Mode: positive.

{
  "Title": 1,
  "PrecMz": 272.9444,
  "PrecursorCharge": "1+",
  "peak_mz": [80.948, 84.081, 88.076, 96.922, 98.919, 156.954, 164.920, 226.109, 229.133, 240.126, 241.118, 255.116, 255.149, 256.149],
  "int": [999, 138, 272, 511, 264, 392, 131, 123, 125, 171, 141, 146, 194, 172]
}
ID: Likely inorganic or metal-containing ion. This scan alone may not settle the call. Confidence 0.78. Retention 0.6 min.

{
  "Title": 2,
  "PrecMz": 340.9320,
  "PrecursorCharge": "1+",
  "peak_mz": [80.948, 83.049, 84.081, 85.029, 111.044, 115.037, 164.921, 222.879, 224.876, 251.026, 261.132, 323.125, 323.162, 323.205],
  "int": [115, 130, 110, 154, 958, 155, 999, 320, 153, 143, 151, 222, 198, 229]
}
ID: Likely inorganic or metal-containing ion. This scan alone may not settle the call. Confidence 0.78. Retention 0.7 min.

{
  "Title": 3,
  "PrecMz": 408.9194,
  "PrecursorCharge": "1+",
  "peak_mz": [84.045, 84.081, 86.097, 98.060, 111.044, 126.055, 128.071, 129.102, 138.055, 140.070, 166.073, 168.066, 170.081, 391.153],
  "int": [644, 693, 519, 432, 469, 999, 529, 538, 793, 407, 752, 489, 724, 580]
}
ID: Likely inorganic or metal-containing ion. This scan alone may not settle the call. Confidence 0.78. Retention 0.7 min.

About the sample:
Source given for the study: Ocean Environmental Samples
Instrument: Q Exactive
Study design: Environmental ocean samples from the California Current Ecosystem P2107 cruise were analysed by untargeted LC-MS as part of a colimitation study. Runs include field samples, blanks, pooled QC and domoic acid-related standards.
Method: Q Exactive
Title: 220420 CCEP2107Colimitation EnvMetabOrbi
